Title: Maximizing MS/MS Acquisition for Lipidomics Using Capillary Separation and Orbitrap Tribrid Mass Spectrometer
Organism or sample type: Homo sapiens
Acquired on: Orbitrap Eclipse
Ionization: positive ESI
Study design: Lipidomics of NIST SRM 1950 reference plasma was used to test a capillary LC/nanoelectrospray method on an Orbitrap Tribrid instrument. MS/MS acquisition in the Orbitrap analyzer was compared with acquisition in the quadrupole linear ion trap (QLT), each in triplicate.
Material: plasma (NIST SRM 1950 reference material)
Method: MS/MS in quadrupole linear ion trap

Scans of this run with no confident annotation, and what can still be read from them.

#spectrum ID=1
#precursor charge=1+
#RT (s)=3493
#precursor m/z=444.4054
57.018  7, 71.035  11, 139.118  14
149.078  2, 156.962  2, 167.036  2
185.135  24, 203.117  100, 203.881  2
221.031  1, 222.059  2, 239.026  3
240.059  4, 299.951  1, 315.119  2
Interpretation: The ion is C26H54NO4+. This scan alone may not settle the call.

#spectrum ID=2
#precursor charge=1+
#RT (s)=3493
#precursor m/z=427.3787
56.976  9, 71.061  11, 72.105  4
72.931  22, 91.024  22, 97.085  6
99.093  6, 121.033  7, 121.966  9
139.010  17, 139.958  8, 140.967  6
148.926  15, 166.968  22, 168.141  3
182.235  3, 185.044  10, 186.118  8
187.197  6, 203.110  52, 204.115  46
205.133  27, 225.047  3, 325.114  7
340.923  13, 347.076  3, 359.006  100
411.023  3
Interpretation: The ion is C26H51O4+. This scan alone may not settle the call. Much of the strong signal is not assigned to this ion.

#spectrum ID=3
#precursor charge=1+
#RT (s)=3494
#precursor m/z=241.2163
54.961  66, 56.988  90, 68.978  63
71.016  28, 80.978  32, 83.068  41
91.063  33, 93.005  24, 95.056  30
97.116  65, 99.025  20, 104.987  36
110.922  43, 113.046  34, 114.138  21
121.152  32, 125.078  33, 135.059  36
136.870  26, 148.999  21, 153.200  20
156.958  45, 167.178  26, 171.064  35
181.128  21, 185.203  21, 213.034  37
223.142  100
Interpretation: Ion formula probably C15H29O2+. Much of the strong signal is not assigned to this ion.

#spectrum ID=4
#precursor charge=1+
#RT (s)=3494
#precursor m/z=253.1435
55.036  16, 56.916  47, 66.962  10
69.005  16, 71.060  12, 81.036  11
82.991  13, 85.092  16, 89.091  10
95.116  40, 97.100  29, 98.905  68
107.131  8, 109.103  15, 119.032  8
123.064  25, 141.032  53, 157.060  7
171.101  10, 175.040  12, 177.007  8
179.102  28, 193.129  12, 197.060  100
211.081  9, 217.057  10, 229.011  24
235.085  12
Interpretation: Formula: undetermined. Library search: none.

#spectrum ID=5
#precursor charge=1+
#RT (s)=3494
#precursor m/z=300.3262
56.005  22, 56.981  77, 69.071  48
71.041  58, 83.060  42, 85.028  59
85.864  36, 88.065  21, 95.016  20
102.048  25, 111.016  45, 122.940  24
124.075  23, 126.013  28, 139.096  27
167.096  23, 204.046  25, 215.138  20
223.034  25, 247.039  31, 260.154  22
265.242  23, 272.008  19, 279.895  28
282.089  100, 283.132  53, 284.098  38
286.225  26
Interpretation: Formula: undetermined. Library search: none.

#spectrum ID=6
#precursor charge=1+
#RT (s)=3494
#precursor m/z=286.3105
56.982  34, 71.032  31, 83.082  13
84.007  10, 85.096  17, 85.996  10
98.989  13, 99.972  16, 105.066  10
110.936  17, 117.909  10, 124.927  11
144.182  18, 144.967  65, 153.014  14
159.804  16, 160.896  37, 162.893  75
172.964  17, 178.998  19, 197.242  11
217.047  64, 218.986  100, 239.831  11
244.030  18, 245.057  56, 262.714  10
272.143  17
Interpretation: Ion formula probably C18H40NO+. Much of the strong signal is not assigned to this ion.

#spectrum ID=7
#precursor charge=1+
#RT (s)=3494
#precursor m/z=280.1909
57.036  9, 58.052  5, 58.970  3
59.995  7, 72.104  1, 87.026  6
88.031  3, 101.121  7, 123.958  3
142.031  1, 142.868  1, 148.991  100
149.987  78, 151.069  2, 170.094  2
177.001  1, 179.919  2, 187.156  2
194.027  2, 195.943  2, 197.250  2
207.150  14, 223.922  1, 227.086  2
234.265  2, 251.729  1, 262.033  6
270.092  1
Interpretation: Ion formula probably C16H26NO3+. Much of the strong signal is not assigned to this ion.

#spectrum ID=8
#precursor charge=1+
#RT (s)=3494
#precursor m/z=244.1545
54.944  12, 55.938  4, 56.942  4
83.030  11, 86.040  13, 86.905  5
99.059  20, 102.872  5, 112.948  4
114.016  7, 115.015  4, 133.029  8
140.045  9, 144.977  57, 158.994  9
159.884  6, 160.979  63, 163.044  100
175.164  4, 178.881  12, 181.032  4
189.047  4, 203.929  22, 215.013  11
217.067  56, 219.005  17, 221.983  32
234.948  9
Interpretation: Ion formula probably C12H22NO4+. Much of the strong signal is not assigned to this ion.

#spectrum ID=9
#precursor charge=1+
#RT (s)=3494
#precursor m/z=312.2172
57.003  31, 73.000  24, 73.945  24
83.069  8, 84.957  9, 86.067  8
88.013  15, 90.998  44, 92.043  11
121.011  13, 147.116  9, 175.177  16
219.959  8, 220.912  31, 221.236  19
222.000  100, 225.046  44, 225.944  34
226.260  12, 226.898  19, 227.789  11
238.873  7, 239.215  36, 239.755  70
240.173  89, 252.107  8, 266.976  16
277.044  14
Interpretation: Ion formula probably C17H30NO4+. Much of the strong signal is not assigned to this ion.

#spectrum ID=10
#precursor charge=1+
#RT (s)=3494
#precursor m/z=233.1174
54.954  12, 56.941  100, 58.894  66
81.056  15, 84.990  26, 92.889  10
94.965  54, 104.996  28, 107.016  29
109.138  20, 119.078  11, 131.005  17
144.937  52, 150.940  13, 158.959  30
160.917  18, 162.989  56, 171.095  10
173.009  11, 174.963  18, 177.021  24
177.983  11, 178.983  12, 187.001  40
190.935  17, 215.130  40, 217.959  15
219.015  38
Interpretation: Ion formula probably C14H17O3+. Another ion of the same compound would help confirm this. Much of the strong signal is not assigned to this ion.

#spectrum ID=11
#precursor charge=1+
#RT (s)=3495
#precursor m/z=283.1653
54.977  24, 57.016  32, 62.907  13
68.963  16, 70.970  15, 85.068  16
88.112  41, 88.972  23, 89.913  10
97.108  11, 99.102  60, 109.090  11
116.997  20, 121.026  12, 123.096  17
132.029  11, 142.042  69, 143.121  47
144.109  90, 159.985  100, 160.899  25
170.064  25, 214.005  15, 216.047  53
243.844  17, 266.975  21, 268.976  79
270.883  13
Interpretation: Ion formula probably C14H23N2O4+. This scan alone may not settle the call. Much of the strong signal is not assigned to this ion.

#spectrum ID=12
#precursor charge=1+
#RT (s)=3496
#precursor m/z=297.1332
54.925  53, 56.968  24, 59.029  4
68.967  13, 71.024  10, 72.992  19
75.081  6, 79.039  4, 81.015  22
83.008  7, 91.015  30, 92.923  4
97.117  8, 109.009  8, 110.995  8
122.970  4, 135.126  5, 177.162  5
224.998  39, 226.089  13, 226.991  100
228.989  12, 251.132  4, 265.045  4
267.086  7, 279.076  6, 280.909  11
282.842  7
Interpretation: Formula: undetermined. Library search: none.

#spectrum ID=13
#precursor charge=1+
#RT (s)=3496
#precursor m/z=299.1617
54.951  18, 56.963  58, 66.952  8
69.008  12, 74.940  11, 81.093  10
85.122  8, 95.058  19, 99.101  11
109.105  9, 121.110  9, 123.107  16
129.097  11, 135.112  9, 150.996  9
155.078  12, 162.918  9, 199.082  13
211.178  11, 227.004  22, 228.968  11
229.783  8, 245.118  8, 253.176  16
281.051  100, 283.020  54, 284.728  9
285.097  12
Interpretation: Ion formula probably C17H24NaO3+. Another ion of the same compound would help confirm this.

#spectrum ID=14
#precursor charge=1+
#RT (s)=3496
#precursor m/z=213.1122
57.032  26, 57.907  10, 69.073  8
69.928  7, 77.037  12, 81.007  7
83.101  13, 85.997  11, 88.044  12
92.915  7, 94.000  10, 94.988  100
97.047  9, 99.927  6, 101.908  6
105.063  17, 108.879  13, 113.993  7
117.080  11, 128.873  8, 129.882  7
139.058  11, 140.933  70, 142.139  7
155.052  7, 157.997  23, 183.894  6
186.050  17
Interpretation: Ion formula probably C11H17O4+. Another ion of the same compound would help confirm this. Much of the strong signal is not assigned to this ion.

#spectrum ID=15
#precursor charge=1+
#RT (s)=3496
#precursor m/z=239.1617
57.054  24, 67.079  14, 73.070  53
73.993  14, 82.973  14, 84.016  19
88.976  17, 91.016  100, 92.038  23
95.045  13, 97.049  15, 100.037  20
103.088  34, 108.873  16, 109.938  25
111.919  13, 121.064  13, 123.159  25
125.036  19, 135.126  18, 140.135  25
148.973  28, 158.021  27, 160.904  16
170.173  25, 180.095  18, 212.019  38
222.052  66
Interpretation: Ion formula probably C12H24NaO3+. Much of the strong signal is not assigned to this ion.

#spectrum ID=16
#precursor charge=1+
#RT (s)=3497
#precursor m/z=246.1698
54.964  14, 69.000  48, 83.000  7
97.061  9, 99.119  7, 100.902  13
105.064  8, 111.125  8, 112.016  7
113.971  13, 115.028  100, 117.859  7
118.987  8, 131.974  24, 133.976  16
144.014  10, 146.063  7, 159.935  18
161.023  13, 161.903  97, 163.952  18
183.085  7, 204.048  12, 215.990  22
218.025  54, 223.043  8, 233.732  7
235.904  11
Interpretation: Ion formula probably C12H24NO4+. Much of the strong signal is not assigned to this ion.

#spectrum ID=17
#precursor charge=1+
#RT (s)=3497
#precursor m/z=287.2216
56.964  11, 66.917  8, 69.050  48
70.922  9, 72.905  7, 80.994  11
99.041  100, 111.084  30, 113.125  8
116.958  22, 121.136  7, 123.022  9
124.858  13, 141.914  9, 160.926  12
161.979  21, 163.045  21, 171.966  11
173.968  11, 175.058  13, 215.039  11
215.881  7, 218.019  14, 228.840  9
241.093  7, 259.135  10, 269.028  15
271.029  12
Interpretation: Ion formula probably C16H31O4+. Much of the strong signal is not assigned to this ion.

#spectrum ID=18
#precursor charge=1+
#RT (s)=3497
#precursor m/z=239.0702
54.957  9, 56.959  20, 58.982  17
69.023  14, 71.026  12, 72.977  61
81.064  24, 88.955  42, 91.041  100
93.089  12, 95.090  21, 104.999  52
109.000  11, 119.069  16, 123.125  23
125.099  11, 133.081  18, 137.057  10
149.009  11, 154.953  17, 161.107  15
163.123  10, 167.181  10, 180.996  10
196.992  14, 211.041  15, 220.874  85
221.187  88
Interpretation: Formula: undetermined. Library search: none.

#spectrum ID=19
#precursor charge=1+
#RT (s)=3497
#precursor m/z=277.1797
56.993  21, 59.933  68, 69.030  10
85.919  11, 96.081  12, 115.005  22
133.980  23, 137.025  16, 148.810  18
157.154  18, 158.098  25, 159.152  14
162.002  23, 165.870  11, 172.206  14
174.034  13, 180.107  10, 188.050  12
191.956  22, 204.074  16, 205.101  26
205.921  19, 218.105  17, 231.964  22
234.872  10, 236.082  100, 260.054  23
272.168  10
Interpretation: Ion formula probably C17H25O3+. Another ion of the same compound would help confirm this. Much of the strong signal is not assigned to this ion.
